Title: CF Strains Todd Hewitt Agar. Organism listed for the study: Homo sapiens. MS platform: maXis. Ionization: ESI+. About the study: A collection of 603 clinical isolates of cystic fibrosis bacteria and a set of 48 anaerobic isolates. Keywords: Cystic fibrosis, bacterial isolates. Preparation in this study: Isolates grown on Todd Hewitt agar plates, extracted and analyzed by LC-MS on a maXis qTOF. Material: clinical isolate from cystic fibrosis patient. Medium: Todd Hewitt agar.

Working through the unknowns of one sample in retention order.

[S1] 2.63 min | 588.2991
50-100%: [187.1091	285.1193	303.1282	384.1825]
20-50%: [129.1013 [C6H13N2O+]	130.0654 [C9H8N+]	182.0456	187.0415	227.0601	242.1478	244.0943	268.0942	269.0951	269.2157	286.1122	325.1320 [C10H21N4O8+]	358.1713	366.1749]
ID: Likely formula C24H41N7O10 ([M+H]+, ion C24H42N7O10+). Likely class: Carboxylic acids and derivatives. This scan alone may not settle the call.

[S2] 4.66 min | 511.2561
50-100%: [227.1183 [C14H15N2O+]	255.1130 [C15H15N2O2+]]
20-50%: [228.1225 [C11H18NO4+]	256.1143]
5-20%: [91.0561	130.0651 [C9H8N+]	143.1378	167.1244	185.0836	185.1702	189.0751	214.2000	283.1107	297.1500	306.1855 [C21H24NO+]	342.1015	369.1899 [C20H25N4O3+]	431.2628]
ID: Likely formula C27H34N4O6 ([M+H]+, ion C27H35N4O6+). This scan alone may not settle the call.

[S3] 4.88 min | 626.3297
50-100%: [273.1345	301.1288]
20-50%: [183.1469	211.1430 [C11H19N2O2+]	274.1437]
5-20%: [207.0684	223.1925	251.9758	275.1848	326.2063	327.2083	371.1920 [C16H27N4O6+]	383.2340	397.1243	399.1841 [C17H27N4O7+]	410.4941	456.2566	462.2762 [C28H36N3O3+]]
ID: Likely formula C31H43N7O7 ([M+H]+, ion C31H44N7O7+). This scan alone may not settle the call.

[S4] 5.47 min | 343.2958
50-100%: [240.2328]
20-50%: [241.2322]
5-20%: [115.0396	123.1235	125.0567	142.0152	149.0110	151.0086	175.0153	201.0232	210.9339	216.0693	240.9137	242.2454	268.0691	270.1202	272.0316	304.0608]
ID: Ion formula probably C19H39N2O3+. Much of the strong signal is not assigned to this ion.

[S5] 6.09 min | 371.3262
50-100%: [268.2618 [C17H34NO+]]
20-50%: [269.2683]
5-20%: [81.0720	84.0796 [C5H10N+]	117.0890	123.1167 [C9H15+]	131.0011	132.8850	132.9996	165.0493	182.9668	197.9682	206.9683	222.9357	236.9251	259.0202	268.3138	339.0054]
ID: Ion formula probably C21H43N2O3+.

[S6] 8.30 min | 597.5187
50-100%: [115.0853 [C5H11N2O+]]
20-50%: [116.0887	209.1875	323.2687 [C19H35N2O2+]	324.2544	341.2813 [C19H37N2O3+]]
5-20%: [58.0732	80.9485	82.9804	116.0723	277.2628 [C18H33N2+]	281.2525	352.2912	359.2955	369.3121 [C21H41N2O3+]	397.3142	537.5512	597.5234 [C35H69N2O5+ precursor]]
ID: Ion formula probably C35H69N2O5+.
Structure candidates for C35H68N2O5 [M+H]+, most likely first: CCCCCCCCCCCCCCCC(=O)OC(CCCCCC)CCCCCCC(=O)NC(CCCN)C(=O)O 0.29 | something else 0.71

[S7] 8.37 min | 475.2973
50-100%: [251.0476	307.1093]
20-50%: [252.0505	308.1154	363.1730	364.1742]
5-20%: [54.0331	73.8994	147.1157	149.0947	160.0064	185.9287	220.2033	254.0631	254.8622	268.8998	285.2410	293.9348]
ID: Likely formula C28H43O4P ([M+H]+, ion C28H44O4P+).

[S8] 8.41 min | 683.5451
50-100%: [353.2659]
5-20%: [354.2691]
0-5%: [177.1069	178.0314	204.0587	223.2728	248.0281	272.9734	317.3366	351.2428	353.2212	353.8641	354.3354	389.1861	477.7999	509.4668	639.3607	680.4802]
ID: Ion formula C38H76NaO8+; adduct and structure open. This scan alone may not settle the call.

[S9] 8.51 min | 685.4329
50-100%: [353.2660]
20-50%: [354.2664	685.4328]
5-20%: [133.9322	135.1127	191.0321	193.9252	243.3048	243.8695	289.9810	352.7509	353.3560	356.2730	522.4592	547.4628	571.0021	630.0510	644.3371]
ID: Ion formula probably C42H63NaO4P+. Another ion of the same compound would help confirm this.

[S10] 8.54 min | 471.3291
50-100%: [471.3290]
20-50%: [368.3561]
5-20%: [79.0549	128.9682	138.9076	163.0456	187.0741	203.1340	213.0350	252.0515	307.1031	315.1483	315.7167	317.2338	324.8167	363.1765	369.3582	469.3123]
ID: Low-mass fragments fit 79.0549 C6H7+.

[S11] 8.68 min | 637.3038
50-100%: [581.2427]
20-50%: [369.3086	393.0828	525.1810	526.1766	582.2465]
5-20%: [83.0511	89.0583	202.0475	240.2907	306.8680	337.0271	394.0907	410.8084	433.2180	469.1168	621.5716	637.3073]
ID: Ion formula probably C23H46N6NaO13+. This scan alone may not settle the call.

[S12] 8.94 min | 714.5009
50-100%: [195.0019 [C3H9NaO6P+]	577.5169 [C35H70NaO4+]]
5-20%: [83.0818	121.1000 [C9H13+]	123.1144	145.9963 [C2H6NNaO3P+]	239.2376 [C16H31O+]	248.2469	251.1463	266.2620	282.2701	313.2627	513.2026	523.4788	524.4713	551.5120	573.4639	578.5184]
ID: A weak lead: PE 32:0, C37H74NO8P, [M+Na]+. Another ion of the same compound would help confirm this.

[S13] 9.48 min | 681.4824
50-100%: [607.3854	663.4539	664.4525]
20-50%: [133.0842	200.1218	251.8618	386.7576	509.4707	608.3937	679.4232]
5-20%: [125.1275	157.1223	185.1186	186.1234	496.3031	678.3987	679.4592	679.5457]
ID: Ion formula probably C42H67NO4P+. What was isolated is the M+1 isotope of that ion.

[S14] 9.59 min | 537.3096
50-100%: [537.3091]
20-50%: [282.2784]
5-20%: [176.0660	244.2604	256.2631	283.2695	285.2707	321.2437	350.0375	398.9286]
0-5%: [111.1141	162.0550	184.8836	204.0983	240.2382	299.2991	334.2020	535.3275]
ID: Ion formula probably C31H47NaO4P+. Another ion of the same compound would help confirm this.

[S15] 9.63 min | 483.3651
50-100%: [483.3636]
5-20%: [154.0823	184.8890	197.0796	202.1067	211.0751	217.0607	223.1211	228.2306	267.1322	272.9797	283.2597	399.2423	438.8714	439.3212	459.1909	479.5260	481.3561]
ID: Ion formula probably C26H52NaO6+. Another ion of the same compound would help confirm this.

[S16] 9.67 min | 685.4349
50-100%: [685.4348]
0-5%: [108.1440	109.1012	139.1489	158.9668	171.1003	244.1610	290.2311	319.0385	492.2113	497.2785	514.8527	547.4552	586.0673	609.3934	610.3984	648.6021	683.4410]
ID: Ion formula C42H63NaO4P+; adduct and structure open. Another ion of the same compound would help confirm this.

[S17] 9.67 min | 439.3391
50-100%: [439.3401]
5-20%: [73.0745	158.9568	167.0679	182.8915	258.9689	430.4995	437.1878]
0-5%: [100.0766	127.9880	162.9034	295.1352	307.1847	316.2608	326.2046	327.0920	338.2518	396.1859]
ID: Ion formula probably C24H48NaO5+. Another ion of the same compound would help confirm this.

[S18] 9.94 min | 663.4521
50-100%: [495.2659 [C30H40O4P+]]
20-50%: [439.2010 [C26H32O4P+]	496.2701	551.3278 [C34H48O4P+]]
5-20%: [86.0967	107.9663	109.0888	127.1461	137.0721	255.1540	440.2019	495.1620	495.3195	510.3297	607.3881 [C38H56O4P+ (C4H8 lost)]	611.1188	661.4513	663.4577 [C42H64O4P+ precursor]]
ID: Likely formula C42H63O4P ([M+H]+, ion C42H64O4P+). Likely class: Organic phosphoric acids and derivatives.
Structure candidates for C42H63O4P [M+H]+, most likely first: Tris(2,4-di-tert-butylphenyl)phosphate, CC(C)(C)c1ccc(OP(=O)(Oc2ccc(C(C)(C)C)cc2C(C)(C)C)Oc2ccc(C(C)(C)C)cc2C(C)(C)C)c(C(C)(C)C)c1 0.20 | tris(2,6-ditert-butylphenyl) phosphate, CC(C)(C)c1cccc(C(C)(C)C)c1OP(=O)(Oc1c(C(C)(C)C)cccc1C(C)(C)C)Oc1c(C(C)(C)C)cccc1C(C)(C)C 0.06 | tris(2,3-ditert-butylphenyl) phosphate, CC(C)(C)c1cccc(OP(=O)(Oc2cccc(C(C)(C)C)c2C(C)(C)C)Oc2cccc(C(C)(C)C)c2C(C)(C)C)c1C(C)(C)C 0.06 | something else 0.68

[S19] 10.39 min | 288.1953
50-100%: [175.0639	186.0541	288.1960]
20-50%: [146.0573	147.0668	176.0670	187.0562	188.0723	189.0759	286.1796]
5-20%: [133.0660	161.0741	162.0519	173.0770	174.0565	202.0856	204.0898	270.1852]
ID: Ion formula C18H26NO2+; adduct and structure open. This scan alone may not settle the call.

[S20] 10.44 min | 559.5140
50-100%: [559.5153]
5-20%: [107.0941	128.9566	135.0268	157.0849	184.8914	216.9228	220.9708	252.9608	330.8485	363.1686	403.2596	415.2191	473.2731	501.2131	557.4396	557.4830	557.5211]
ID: Ion formula probably C34H68N2NaO2+. Another ion of the same compound would help confirm this.

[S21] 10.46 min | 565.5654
50-100%: [282.2784 [C18H36NO+]	310.3106 [C20H40NO+]]
20-50%: [309.3261 [C20H41N2+]	327.3351 [C20H43N2O+]]
5-20%: [158.0258	175.0322	184.8883	241.0246	281.2957 [C18H37N2+]	282.3123 [C19H40N+]	283.2843	298.9038	299.3050 [C18H39N2O+]	310.0449	312.3384	328.3398	331.1094	562.3300]
ID: [M+H]+ of C36H72N2O2; a weak lead is N-[2-(hexadecanoylamino)ethyl]octadecanamide, CCCCCCCCCCCCCCCCCC(=O)NCCNC(=O)CCCCCCCCCCCCCCC or something close to it.
Structure candidates for C36H72N2O2 [M+H]+, most likely first: N-[2-(hexadecanoylamino)ethyl]octadecanamide, CCCCCCCCCCCCCCCCCC(=O)NCCNC(=O)CCCCCCCCCCCCCCC 0.68 | something else 0.32

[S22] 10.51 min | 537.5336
50-100%: [282.2802 [C18H36NO+]]
20-50%: [283.2812]
5-20%: [209.1593	255.2495	281.2919 [C18H37N2+]	299.3062 [C18H39N2O+]	310.0069	311.2944 [C20H39O2+]	497.2660]
0-5%: [102.0874	155.8123	244.0838	296.9484	300.3106	367.1884	397.7967	441.2241	503.3398]
ID: Likely formula C34H68N2O2 ([M+H]+, ion C34H69N2O2+). This scan alone may not settle the call.
Structure candidates for C34H68N2O2 [M+H]+, most likely first: N-[2-(hexadecanoylamino)ethyl]hexadecanamide, CCCCCCCCCCCCCCCC(=O)NCCNC(=O)CCCCCCCCCCCCCCC 0.15 | something else 0.85

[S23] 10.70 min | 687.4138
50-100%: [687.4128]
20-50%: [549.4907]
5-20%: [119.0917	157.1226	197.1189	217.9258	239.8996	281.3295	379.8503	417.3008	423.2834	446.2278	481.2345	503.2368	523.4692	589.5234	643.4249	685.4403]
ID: Precursor loses CO2 to 643.4249. Low-mass fragments fit 157.1226 C9H17O2+.

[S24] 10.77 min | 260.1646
50-100%: [175.0626	260.1643 [C16H22NO2+ precursor]]
20-50%: [146.0599 [C9H8NO+]	147.0674	176.0700 [C10H10NO2+ (C6H12 lost)]	186.0554	188.0699 [C11H10NO2+ (C5H12 lost)]]
5-20%: [52.8978	118.0635 [C8H8N+]	119.0375	121.9989	130.0648 [C9H8N+]	168.0846	174.0557 [C10H8NO2+ (C6H14 lost)]	174.9864	185.1137	189.0863	228.1409]
ID: [M+H]+ of C16H21NO2; a weak lead is 2-heptyl-3-hydroxy-4(1H)-Quinolone, CCCCCCCc1nc2ccccc2c(O)c1O or something close to it. Likely class: Quinolines and derivatives.
Structure candidates for C16H21NO2 [M+H]+, most likely first: 2-heptyl-3-hydroxy-4(1H)-Quinolone, CCCCCCCc1nc2ccccc2c(O)c1O 0.43 | something else 0.57

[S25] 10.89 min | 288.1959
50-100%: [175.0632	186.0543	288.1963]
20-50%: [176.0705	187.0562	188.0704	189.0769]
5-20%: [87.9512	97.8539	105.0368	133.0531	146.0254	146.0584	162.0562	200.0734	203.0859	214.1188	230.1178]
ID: Ion formula C18H26NO2+; adduct and structure open.
